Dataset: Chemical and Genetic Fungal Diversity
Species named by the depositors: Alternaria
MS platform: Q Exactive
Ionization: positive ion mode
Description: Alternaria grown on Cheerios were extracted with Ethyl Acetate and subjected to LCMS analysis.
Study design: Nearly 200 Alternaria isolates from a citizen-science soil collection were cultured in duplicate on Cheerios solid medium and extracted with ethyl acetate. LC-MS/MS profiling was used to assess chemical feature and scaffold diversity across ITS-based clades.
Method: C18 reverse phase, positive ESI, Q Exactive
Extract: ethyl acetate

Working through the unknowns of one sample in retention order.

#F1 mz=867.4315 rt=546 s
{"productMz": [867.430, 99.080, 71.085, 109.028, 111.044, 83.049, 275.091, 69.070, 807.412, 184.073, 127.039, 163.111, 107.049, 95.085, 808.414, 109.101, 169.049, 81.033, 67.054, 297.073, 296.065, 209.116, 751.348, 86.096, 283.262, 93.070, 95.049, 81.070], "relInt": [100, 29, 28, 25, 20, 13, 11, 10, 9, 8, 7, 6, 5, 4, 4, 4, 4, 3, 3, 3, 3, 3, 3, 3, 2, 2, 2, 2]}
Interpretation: Mass differences fit C2H4O2 to 807.412. Fragments with one fitting formula: 169.049 C8H9O4+, 163.111 C11H15O+, 127.039 C6H7O3+, 111.044 C6H7O2+, 109.101 C8H13+, 109.028 C6H5O2+, 107.049 C7H7O+, 99.080 C6H11O+, 95.085 C7H11+, 95.049 C6H7O+, 93.070 C7H9+, 86.096 C5H12N+, 83.049 C5H7O+, 81.070 C6H9+, 81.033 C5H5O+, 71.085 C5H11+, 69.070 C5H9+, 67.054 C5H7+. No confident formula. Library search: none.

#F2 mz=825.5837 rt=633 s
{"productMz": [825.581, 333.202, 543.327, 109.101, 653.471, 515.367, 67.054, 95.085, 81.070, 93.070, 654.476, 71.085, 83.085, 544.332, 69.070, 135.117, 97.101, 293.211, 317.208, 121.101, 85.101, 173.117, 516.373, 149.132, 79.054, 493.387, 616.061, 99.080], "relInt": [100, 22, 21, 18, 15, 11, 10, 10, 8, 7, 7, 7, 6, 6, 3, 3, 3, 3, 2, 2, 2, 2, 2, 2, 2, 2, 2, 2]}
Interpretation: Fragments with one fitting formula: 149.132 C11H17+, 135.117 C10H15+, 121.101 C9H13+, 109.101 C8H13+, 99.080 C6H11O+, 97.101 C7H13+, 95.085 C7H11+, 93.070 C7H9+, 85.101 C6H13+, 83.085 C6H11+, 81.070 C6H9+, 79.054 C6H7+, 71.085 C5H11+, 69.070 C5H9+, 67.054 C5H7+. No confident formula. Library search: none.

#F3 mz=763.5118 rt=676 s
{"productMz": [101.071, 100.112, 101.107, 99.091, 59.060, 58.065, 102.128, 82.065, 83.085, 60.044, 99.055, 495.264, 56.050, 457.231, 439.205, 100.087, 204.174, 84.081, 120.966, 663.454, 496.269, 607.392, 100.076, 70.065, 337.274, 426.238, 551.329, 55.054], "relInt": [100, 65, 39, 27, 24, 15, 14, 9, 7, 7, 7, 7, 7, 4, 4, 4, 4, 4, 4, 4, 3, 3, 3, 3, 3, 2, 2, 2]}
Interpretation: Fragments with one fitting formula: 102.128 C6H16N+, 101.107 C5H13N2+, 101.071 C4H9N2O+, 100.112 C6H14N+, 99.091 C5H11N2+, 99.055 C4H7N2O+, 83.085 C6H11+, 82.065 C5H8N+, 60.044 C2H6NO+, 59.060 C2H7N2+, 58.065 C3H8N+, 56.050 C3H6N+. No confident formula. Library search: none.
